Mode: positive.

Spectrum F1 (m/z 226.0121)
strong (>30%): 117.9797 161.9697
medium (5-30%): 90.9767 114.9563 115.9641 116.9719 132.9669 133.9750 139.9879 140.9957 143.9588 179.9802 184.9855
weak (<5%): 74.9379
Reads as inorganic or metal-containing ion. (p = 0.80). RT 703 s.

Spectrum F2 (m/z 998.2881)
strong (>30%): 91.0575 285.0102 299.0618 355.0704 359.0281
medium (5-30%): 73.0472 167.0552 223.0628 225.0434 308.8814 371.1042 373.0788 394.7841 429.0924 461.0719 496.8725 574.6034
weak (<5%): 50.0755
Reads as siloxane background ion. (p = 0.95). RT 704 s.

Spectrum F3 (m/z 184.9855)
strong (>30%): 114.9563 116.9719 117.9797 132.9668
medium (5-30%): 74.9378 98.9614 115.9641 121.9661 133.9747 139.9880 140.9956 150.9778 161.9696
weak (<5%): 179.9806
Reads as inorganic or metal-containing ion. (p = 0.80). RT 706 s.

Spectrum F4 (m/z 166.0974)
strong (>30%): 124.0870 [C6H10N3+] 125.0823 166.0972 [C8H12N3O+ (precursor)]
medium (5-30%): 83.0606 [C4H7N2+] 102.9566 125.0723 125.9718 148.0873 [C8H10N3+]
Likely formula C8H11N3O ([M+H]+, ion C8H12N3O+). A better scan would help confirm this. (p = 0.84). RT 715 s.
Possible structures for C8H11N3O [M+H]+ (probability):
6% N-(4,6-dimethylpyrimidin-2-yl)acetamide, CC(=O)Nc1nc(C)cc(C)n1
3% N-(2,6-dimethylpyrimidin-4-yl)acetamide, CC(=O)Nc1cc(C)nc(C)n1 (in silico)
3% 1-(4,6-dimethyl-1,3,5-triazin-2-yl)propan-2-one, CC(=O)Cc1nc(C)nc(C)n1
88% something else

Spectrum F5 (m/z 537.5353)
strong (>30%): 281.2939 [C18H37N2+] 282.2787 [C18H36NO+] 299.3056 [C18H39N2O+]
medium (5-30%): 283.2821
weak (<5%): 310.3091 [C20H40NO+] 537.5350 [C34H69N2O2+ (precursor)]
Tentatively N-[2-(hexadecanoylamino)ethyl]hexadecanamide, CCCCCCCCCCCCCCCC(=O)NCCNC(=O)CCCCCCCCCCCCCCC or a related isomer (C34H68N2O2, [M+H]+). Class: Fatty Acyls. (p = 0.68). RT 717 s.
Possible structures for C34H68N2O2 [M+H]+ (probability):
68% N-[2-(hexadecanoylamino)ethyl]hexadecanamide, CCCCCCCCCCCCCCCC(=O)NCCNC(=O)CCCCCCCCCCCCCCC
32% something else

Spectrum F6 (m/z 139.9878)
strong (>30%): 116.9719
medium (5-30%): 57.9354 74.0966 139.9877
Reads as nickel adduct ion (NiC4H6N2+). (p = 0.60). RT 719 s.

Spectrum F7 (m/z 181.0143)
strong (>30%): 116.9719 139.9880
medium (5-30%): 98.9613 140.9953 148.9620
Reads as inorganic or metal-containing ion. (p = 0.80). RT 730 s.

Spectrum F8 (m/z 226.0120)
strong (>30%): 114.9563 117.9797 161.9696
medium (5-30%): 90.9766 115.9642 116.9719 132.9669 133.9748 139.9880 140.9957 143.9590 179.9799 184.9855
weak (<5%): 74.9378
Reads as inorganic or metal-containing ion. (p = 0.80). RT 733 s.

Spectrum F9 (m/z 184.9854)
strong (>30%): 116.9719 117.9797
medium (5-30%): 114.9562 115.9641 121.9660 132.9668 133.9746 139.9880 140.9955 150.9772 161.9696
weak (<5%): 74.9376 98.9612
Reads as inorganic or metal-containing ion. (p = 0.80). RT 736 s.

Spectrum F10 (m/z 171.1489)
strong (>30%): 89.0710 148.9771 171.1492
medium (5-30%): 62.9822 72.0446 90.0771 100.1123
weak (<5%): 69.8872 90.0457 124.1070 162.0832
The ion is C9H19N2O+. A better scan would help confirm this. RT 741 s.

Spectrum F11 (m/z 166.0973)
strong (>30%): 83.0604 [C4H7N2+] 124.0869 [C6H10N3+] 125.0821 166.0967 [C8H12N3O+ (precursor)]
medium (5-30%): 59.0609 [C2H7N2+] 125.0709 [C6H9N2O+] 148.0869 [C8H10N3+] 149.0818
Likely formula C8H11N3O ([M+H]+, ion C8H12N3O+). (p = 0.89). RT 746 s.
Possible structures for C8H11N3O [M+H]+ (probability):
9% N-(2,5-dimethylpyrimidin-4-yl)acetamide, CC(=O)Nc1nc(C)ncc1C (in silico)
4% CC(=O)Nc1cnc(C)nc1C (in silico)
4% CC(=O)Nc1nc(C)cnc1C (in silico)
83% something else

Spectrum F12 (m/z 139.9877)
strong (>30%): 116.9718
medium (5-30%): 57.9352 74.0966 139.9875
Reads as nickel adduct ion (NiC4H6N2+). (p = 0.60). RT 749 s.

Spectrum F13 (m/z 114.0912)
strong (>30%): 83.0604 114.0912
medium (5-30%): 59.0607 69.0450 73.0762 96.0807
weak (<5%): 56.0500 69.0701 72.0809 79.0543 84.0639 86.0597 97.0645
Likely formula C6H11NO ([M+H]+, ion C6H12NO+). RT 761 s.

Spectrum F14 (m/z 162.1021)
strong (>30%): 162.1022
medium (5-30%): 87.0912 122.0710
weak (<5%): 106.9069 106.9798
Tentative composition C9H12N3+. RT 762 s.

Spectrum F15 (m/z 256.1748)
strong (>30%): 89.0597 [C4H9O2+] 133.0858 [C6H13O3+] 239.1486 [C10H23O6+]
medium (5-30%): 151.0962 [C6H15O4+] 177.1118 [C8H17O4+]
[M+NH4]+ of C10H22O6; best candidate, uncertain: pentaethylene glycol, OCCOCCOCCOCCOCCO. Class: Organooxygen compounds. (p = 0.51). RT 762 s.
Possible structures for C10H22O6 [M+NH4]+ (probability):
51% pentaethylene glycol, OCCOCCOCCOCCOCCO
49% something else

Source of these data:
Source: Homo sapiens
Instrument: Q Exactive
Method: Kinetex 1.7 um C18
Extract: 80% ethanol
Material: serum (NIST SRM 1950)
Dose: dilution factor 1
Title: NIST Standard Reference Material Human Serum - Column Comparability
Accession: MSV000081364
